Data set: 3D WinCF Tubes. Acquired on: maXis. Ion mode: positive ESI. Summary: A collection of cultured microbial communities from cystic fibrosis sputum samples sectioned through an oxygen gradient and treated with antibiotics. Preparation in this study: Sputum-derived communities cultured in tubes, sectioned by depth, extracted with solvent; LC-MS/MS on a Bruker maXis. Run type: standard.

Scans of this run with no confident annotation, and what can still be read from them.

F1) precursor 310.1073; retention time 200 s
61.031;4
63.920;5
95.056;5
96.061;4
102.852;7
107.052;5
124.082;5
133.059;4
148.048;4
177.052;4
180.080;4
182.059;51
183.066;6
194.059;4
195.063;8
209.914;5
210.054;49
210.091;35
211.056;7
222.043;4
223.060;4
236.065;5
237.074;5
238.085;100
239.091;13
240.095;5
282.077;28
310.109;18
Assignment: Best ion formula, uncertain: C18H16NO4+.
Peak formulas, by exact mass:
m/z 180.080 C13H10N+ loss of C5H6O4
m/z 182.059 C12H8NO+ loss of C6H8O3
m/z 194.059 C13H8NO+ loss of C5H8O3
m/z 210.054 C13H8NO2+ loss of C5H8O2
m/z 210.091 C14H12NO+ loss of C4H4O3
m/z 238.085 C15H12NO2+ loss of C3H4O2
m/z 282.077 C16H12NO4+ loss of C2H4
m/z 310.109 C18H16NO4+ (precursor)

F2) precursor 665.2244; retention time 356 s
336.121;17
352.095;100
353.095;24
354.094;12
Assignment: Best ion formula, uncertain: C36H38KN2O8+. Another ion of the same compound would help confirm this.

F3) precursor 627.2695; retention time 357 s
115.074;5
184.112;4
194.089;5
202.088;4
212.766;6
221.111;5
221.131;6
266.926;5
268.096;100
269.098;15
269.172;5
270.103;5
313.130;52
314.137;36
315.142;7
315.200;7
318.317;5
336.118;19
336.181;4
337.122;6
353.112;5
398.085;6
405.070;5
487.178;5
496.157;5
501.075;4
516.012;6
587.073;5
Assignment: The ion is C36H39N2O8+. This scan alone may not settle the call.
Peak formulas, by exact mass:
m/z 115.074 C6H11O2+
m/z 184.112 C13H14N+
m/z 221.111 C8H17N2O5+
m/z 221.131 C17H17+
m/z 268.096 C16H14NO3+
m/z 314.137 C18H20NO4+
m/z 336.181 C18H26NO5+
m/z 353.112 C19H17N2O5+
m/z 398.085 C20H16NO8+
m/z 405.070 C21H13N2O7+
Candidates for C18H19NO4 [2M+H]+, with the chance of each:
Coumarin 314, CCOC(=O)c1cc2cc3c4c(c2oc1=O)CCCN4CCC3 (0.30)
something else (0.70)

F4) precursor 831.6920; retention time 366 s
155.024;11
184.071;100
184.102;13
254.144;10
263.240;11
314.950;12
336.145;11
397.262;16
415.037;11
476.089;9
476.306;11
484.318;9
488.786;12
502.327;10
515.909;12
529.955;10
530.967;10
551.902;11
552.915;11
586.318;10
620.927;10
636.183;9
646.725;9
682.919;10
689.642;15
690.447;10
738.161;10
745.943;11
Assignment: A weak lead: SM 42:0;O4, C47H97N2O8P, [M+H-H2O]+. This scan alone may not settle the call.
Peak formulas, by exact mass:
m/z 646.725 C45H92N+ loss of C2H4NO7P

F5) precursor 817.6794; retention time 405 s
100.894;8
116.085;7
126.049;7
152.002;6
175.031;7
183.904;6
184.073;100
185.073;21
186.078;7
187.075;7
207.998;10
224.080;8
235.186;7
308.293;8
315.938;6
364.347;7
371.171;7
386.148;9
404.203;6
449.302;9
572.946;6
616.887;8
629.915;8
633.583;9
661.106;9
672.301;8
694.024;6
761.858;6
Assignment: Probably PC O-38:2, C46H90NO7P, as [M+NH4]+.
Peak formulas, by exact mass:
m/z 207.998 C5H7NO6P+
m/z 308.293 C20H38NO+
m/z 633.583 C41H77O4+ loss of C5H17N2O3P

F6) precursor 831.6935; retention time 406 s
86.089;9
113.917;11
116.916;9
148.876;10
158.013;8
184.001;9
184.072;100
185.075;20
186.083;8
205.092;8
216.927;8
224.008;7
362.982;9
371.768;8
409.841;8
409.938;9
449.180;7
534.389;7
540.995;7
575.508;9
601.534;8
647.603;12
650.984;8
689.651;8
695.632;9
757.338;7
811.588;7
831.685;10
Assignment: A weak lead: SM 42:1;O3, C47H95N2O7P, [M+H]+.
Peak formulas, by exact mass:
m/z 534.389 C28H57NO6P+
m/z 831.685 C47H96N2O7P+ (precursor)

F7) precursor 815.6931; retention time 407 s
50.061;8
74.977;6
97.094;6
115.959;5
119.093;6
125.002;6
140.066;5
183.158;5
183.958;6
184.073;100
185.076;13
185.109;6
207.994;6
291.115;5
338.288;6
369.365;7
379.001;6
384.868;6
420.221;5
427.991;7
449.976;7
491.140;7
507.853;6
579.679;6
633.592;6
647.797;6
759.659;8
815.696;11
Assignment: Probably SM 42:1;O2, C47H95N2O6P, as [M+H]+.
Peak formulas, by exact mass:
m/z 759.659 C45H92O6P+ loss of C2H4N2
m/z 815.696 C47H96N2O6P+ (precursor)

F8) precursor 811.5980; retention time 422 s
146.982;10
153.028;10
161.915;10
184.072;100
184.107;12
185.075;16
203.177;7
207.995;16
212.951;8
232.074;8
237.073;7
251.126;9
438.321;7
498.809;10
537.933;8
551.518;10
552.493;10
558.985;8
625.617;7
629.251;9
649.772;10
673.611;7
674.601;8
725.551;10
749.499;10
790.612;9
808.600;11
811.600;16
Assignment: Best ion formula, uncertain: C45H84N2O8P+.
Peak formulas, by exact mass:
m/z 153.028 C6H5N2O3+
m/z 203.177 C15H23+
m/z 237.073 C12H13O5+
m/z 251.126 C14H19O4+
m/z 438.321 C25H44NO5+
m/z 551.518 C39H67O+
m/z 811.600 C45H84N2O8P+ (precursor)
